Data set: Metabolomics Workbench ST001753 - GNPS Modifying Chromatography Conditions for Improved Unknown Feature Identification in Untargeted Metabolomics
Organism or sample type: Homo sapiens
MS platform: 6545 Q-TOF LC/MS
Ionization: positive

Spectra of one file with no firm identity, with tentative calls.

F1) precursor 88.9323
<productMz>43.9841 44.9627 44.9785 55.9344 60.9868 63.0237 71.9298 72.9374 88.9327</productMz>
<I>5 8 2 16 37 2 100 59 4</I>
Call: Likely inorganic or metal-containing ion.

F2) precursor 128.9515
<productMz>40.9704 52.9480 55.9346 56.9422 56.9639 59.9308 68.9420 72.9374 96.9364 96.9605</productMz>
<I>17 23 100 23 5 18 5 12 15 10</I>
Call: Likely inorganic or metal-containing ion.

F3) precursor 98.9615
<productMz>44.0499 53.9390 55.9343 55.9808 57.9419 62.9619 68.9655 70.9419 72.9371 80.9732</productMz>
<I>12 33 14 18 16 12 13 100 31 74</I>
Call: Likely inorganic or metal-containing ion.

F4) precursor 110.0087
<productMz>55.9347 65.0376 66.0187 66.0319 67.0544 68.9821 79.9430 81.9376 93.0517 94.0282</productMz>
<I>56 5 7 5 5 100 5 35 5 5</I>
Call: Likely inorganic or metal-containing ion.

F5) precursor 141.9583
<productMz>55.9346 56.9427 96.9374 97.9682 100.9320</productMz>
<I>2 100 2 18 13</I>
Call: Likely inorganic or metal-containing ion.

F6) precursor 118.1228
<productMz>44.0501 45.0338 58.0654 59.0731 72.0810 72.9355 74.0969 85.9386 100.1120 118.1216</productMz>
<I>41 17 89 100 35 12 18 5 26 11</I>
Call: Likely N,N-Diethylethanolamine, CCN(CC)CCO (C6H15NO, [M+H]+).
Peak formulas, by exact mass: m/z 118.1216 precursor; m/z 100.1120 C6H14N+ (loss of H2O); m/z 74.0969 C4H12N+ (loss of C2H4O); m/z 72.0810 C4H10N+ (loss of C2H6O); m/z 58.0654 C3H8N+ (loss of C3H8O); m/z 45.0338 C2H5O+ (loss of C4H11N); m/z 44.0501 C2H6N+ (loss of C4H10O)
Candidates for C6H15NO [M+H]+, with the chance of each: 0.80 N,N-Diethylethanolamine, CCN(CC)CCO; 0.20 other

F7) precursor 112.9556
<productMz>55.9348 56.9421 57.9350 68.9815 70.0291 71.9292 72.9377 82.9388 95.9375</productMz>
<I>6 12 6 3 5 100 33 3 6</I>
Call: Likely inorganic or metal-containing ion.

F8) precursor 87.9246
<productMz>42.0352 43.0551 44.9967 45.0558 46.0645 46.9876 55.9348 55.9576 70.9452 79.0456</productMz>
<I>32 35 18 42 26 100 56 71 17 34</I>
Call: Likely inorganic or metal-containing ion.

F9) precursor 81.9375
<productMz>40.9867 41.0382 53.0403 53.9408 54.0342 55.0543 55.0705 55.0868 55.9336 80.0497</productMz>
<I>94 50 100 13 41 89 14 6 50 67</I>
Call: No formula scored well. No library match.

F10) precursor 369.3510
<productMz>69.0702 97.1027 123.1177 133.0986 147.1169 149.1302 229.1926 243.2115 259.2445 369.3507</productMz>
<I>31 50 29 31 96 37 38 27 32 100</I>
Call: By mass alone: 147.1169 C11H15+, 69.0702 C5H9+. No formula scored well. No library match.

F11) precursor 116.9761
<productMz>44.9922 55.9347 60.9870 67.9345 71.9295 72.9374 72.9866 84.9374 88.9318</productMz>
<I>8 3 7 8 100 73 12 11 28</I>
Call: Likely inorganic or metal-containing ion.

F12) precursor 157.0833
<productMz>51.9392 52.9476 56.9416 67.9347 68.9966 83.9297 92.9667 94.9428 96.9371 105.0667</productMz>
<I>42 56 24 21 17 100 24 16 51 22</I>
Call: Likely inorganic or metal-containing ion.

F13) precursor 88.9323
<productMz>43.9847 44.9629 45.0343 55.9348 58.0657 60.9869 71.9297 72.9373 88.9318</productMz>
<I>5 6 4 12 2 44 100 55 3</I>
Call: Likely inorganic or metal-containing ion.

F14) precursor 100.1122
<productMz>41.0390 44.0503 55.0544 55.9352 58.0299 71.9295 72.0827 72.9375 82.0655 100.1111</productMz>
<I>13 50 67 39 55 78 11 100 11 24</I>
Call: Ion C6H14N+, likely [M+H]+ of C6H13N; structure open. Some main peaks are unassigned, so the spectrum may be mixed.

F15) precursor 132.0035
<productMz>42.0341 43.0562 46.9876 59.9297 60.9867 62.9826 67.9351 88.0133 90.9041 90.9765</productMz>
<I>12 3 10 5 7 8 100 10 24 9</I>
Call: Likely inorganic or metal-containing ion.

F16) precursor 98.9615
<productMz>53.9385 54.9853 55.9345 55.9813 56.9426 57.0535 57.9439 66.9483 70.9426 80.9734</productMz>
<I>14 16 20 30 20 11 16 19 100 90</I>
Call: Likely inorganic or metal-containing ion.

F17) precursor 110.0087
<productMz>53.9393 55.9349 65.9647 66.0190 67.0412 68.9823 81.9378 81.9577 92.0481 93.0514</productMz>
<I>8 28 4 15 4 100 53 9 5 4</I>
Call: Likely inorganic or metal-containing ion.

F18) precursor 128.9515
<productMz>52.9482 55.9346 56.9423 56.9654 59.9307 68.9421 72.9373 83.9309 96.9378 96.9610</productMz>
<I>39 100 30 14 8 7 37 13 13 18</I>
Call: Likely inorganic or metal-containing ion.

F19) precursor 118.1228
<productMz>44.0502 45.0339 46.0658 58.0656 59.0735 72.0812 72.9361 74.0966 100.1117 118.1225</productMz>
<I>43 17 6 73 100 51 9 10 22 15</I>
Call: Likely N,N-Diethylethanolamine, CCN(CC)CCO (C6H15NO, [M+H]+).
Peak formulas, by exact mass: m/z 118.1225 precursor; m/z 100.1117 C6H14N+ (loss of H2O); m/z 74.0966 C4H12N+ (loss of C2H4O); m/z 72.0812 C4H10N+ (loss of C2H6O); m/z 58.0656 C3H8N+ (loss of C3H8O); m/z 46.0658 C2H8N+ (loss of C4H8O); m/z 45.0339 C2H5O+ (loss of C4H11N); m/z 44.0502 C2H6N+ (loss of C4H10O)
Candidates for C6H15NO [M+H]+, with the chance of each: 0.80 N,N-Diethylethanolamine, CCN(CC)CCO; 0.20 other

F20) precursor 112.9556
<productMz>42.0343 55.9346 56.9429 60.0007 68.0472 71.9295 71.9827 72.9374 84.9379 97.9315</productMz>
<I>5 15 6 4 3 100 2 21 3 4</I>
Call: Likely inorganic or metal-containing ion.

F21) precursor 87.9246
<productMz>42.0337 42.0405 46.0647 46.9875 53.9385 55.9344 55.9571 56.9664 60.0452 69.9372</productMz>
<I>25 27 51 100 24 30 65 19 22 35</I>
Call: No formula scored well. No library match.

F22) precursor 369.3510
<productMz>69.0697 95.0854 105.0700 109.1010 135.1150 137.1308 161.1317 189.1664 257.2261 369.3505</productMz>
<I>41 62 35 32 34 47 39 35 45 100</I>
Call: Ion formula C27H45+; adduct and structure open.

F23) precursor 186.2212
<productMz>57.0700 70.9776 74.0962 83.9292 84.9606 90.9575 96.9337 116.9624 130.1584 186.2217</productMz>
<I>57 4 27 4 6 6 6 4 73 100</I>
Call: Best ion formula, uncertain: C12H28N+. The call may need more than this one scan.
Peak formulas, by exact mass: m/z 186.2217 precursor; m/z 130.1584 C8H20N+ (loss of C4H8); m/z 74.0962 C4H12N+; m/z 57.0700 C4H9+

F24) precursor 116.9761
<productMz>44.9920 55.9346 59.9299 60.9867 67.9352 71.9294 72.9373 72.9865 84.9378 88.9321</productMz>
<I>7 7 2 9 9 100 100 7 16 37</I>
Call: Likely inorganic or metal-containing ion.

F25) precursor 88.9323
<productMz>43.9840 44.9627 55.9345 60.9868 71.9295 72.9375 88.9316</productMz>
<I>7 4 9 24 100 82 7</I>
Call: Likely inorganic or metal-containing ion.

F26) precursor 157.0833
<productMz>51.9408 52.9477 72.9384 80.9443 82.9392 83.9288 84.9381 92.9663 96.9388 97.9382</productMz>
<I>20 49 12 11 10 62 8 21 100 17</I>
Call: Likely inorganic or metal-containing ion.

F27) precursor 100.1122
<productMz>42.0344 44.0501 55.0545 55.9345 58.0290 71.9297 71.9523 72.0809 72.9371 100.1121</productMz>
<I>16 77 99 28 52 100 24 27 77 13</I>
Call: Ion C6H14N+, likely [M+H]+ of C6H13N; structure open.

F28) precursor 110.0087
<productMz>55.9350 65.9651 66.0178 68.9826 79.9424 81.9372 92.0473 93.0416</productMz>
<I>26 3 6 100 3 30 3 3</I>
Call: Likely inorganic or metal-containing ion.

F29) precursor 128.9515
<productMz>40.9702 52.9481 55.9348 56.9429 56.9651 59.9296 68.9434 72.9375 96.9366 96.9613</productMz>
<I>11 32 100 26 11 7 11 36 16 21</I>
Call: Likely inorganic or metal-containing ion.

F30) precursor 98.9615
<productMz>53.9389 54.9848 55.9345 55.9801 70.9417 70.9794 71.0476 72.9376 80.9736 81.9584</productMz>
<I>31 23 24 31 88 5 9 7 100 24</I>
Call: Likely inorganic or metal-containing ion.
